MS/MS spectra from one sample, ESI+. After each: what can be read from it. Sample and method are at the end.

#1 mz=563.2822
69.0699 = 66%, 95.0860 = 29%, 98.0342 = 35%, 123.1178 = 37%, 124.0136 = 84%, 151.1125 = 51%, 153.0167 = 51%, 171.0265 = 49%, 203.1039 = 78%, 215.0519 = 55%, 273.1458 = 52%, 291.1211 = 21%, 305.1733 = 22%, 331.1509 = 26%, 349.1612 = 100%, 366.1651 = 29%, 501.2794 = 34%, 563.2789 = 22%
By mass alone: 123.1178 C9H15+, 95.0860 C7H11+, 69.0699 C5H9+. No confident formula. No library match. It comes off at 2.5 min.

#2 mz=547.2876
150.0268 = 1%, 219.1003 = 4%, 235.0930 = 2%, 253.1045 = 2%, 271.1653 = 10% = C16H24NaO2+, 289.1720 = 1%, 315.1564 = 2%, 317.1723 = 8%, 333.1661 = 28%, 334.1738 = 1%, 405.2742 = 2%, 423.2868 = 14% = C26H40NaO3+, 449.2685 = 1%, 467.2753 = 9% = C27H40NaO5+, 485.2875 = 51% = C27H42NaO6+, 486.2863 = 2%, 529.2761 = 8% = C28H42NaO8+, 547.2871 = 100% = C28H44NaO9+ (precursor)
Tentatively CC=C(C)CC(C=C(C)C(O)C(C)C=C(C)C(O)C(C)C=CC(O)CC=CC(O)C(O)C(=O)O)C(=O)O or a related isomer (C28H44O9, [M+Na]+). It comes off at 2.6 min.
Possible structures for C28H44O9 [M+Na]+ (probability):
- CC=C(C)CC(C=C(C)C(O)C(C)C=C(C)C(O)C(C)C=CC(O)CC=CC(O)C(O)C(=O)O)C(=O)O, p=0.35
- something else, p=0.65

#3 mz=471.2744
41.0378 = 33% = C3H5+, 43.0186 = 36% = C2H3O+, 67.0537 = 34% = C5H7+, 69.0696 = 48% = C5H9+, 81.0341 = 35% = C5H5O+, 81.0702 = 31% = C6H9+, 91.0549 = 34% = C7H7+, 93.0700 = 51% = C7H9+, 95.0862 = 84% = C7H11+, 105.0698 = 66% = C8H9+, 107.0865 = 34% = C8H11+, 119.0858 = 38% = C9H11+, 121.1018 = 100% = C9H13+, 145.1012 = 54% = C11H13+, 157.1015 = 34% = C12H13+, 159.1182 = 35% = C12H15+, 170.1100 = 30%, 183.1165 = 31% = C14H15+
Ion formula probably C28H39O6+. This scan alone may not settle the call. It comes off at 2.6 min.

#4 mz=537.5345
43.0569 = 1%, 223.1295 = 2%, 281.2954 = 50% = C18H37N2+, 282.2786 = 100% = C18H36NO+, 283.2837 = 3%, 299.3050 = 77% = C18H39N2O+, 300.3033 = 1%, 537.5341 = 15% = C34H69N2O2+ (precursor)
[M+H]+ of C34H68N2O2; probably N-[2-(hexadecanoylamino)ethyl]hexadecanamide, CCCCCCCCCCCCCCCC(=O)NCCNC(=O)CCCCCCCCCCCCCCC or a near isomer. Likely class: Fatty Acyls. It comes off at 2.7 min.
Possible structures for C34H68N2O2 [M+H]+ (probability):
- N-[2-(hexadecanoylamino)ethyl]hexadecanamide, CCCCCCCCCCCCCCCC(=O)NCCNC(=O)CCCCCCCCCCCCCCC, p=0.72
- 2-hexyl-N-[2-(2-hexyldecanoylamino)ethyl]decanamide, CCCCCCCCC(CCCCCC)C(=O)NCCNC(=O)C(CCCCCC)CCCCCCCC, p=0.04
- something else, p=0.24

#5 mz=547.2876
162.0659 = 3%, 168.0379 = 3%, 253.1525 = 3%, 271.1697 = 3% = C18H23O2+, 271.2447 = 4%, 303.1187 = 3%, 315.1523 = 5% = C17H24NaO4+, 317.1723 = 9%, 333.1682 = 29%, 334.1677 = 4%, 405.2766 = 5% = C26H38NaO2+, 423.2853 = 21% = C26H40NaO3+, 467.2777 = 12% = C27H40NaO5+, 468.2845 = 3%, 485.2868 = 63% = C27H42NaO6+, 486.2925 = 6%, 529.2759 = 13% = C28H42NaO8+, 547.2880 = 100% = C28H44NaO9+ (precursor)
Tentatively CC=C(C)CC(C=C(C)C(O)C(C)C=C(C)C(O)C(C)C=CC(O)CC=CC(O)C(O)C(=O)O)C(=O)O or a related isomer (C28H44O9, [M+Na]+). It comes off at 3.1 min.
Possible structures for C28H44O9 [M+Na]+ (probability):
- CC=C(C)CC(C=C(C)C(O)C(C)C=C(C)C(O)C(C)C=CC(O)CC=CC(O)C(O)C(=O)O)C(=O)O, p=0.35
- something else, p=0.65

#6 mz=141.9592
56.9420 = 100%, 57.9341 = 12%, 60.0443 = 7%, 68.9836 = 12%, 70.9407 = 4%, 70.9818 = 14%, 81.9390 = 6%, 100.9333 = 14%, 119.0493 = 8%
Reads as inorganic or metal-containing ion. It comes off at 3.2 min.

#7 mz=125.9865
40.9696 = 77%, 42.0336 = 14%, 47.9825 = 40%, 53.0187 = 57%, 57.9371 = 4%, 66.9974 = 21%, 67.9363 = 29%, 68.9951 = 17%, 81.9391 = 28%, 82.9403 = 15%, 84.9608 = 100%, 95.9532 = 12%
Reads as inorganic or metal-containing ion. It comes off at 3.2 min.

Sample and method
Organism or sample type: Penicillium phoeniceum
Instrument: 6545 Q-TOF LC/MS
Preparation in this study: Cultures grown 11 days at 25 C, extracted with methanol or diluted in acetonitrile, analysed by LC-MS on an Agilent 6545 Q-TOF.
Run details: medium: CY90; time: 11 days; extract: diluted in acetonitrile; genotype: wild type; strain: DTO 259-B9
Data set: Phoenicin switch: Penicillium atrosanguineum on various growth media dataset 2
Tags: Penicillium, phoenicin
Accession: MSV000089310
